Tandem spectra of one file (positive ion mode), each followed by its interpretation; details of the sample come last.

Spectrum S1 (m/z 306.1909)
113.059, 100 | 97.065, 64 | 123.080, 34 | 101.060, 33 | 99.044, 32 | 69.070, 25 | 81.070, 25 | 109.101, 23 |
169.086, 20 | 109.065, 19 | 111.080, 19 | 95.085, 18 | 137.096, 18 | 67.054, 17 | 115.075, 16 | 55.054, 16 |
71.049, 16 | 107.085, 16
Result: Ion C14H28NO6+, likely [M+NH4]+ of C14H24O6; structure open. Retention 4.6 min. CE 32.
Assigned peaks: 55.054 C4H7+ | 67.054 C5H7+ | 69.070 C5H9+ | 71.049 C4H7O+ | 81.070 C6H9+ | 95.085 C7H11+ | 97.065 C6H9O+ | 99.044 C5H7O2+ | 101.060 C5H9O2+ | 107.085 C8H11+ | 109.065 C7H9O+ | 109.101 C8H13+ | 111.080 C7H11O+ | 113.059 C6H9O2+ | 115.075 C6H11O2+ | 137.096 C9H13O+

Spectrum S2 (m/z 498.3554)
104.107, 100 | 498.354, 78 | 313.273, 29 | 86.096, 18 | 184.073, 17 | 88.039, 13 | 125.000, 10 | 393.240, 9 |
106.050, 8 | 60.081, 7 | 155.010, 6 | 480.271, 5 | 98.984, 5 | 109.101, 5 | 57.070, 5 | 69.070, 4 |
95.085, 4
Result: Ion C24H53NO7P+, likely [M+H]+ of C24H52NO7P; structure open. Class: Glycerophospholipids. The spectrum may be mixed. Retention 4.6 min. CE 32.
Assigned peaks: 57.070 C4H9+ | 60.081 C3H10N+ | 69.070 C5H9+ | 86.096 C5H12N+ | 88.039 C3H6NO2+ | 95.085 C7H11+ | 98.984 H4O4P+ | 104.107 C5H14NO+ | 106.050 C3H8NO3+ | 109.101 C8H13+ | 125.000 C2H6O4P+ | 155.010 C3H8O5P+ | 184.073 C5H15NO4P+ | 313.273 C19H37O3+ | 498.354 C24H53NO7P+ precursor
Ranked candidates for C24H52NO7P [M+H]+: 1-O-(1-hydroxyhexadecyl)-glycero-3-phosphocholine, CCCCCCCCCCCCCCCC(O)OCC(O)COP(=O)([O-])OCC[N+](C)(C)C 30% | other 70%

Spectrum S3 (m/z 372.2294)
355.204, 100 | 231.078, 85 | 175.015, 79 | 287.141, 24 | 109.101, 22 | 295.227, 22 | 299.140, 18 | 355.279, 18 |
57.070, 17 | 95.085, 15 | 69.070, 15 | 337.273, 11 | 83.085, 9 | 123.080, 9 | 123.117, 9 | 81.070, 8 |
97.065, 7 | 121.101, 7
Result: By mass alone: 109.101 C8H13+, 95.085 C7H11+, 83.085 C6H11+, 81.070 C6H9+, 69.070 C5H9+, 57.070 C4H9+. Ranked ion formulas (unconfirmed): C19H35NO4P+ 0.16. The spectrum may be mixed. Retention 4.6 min. CE 32.

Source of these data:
Organism: Mus musculus
Mass spectrometer: Thermo Q Exactive HF hybrid Orbitrap
Medium: standard chow diet
Material: liver
Project: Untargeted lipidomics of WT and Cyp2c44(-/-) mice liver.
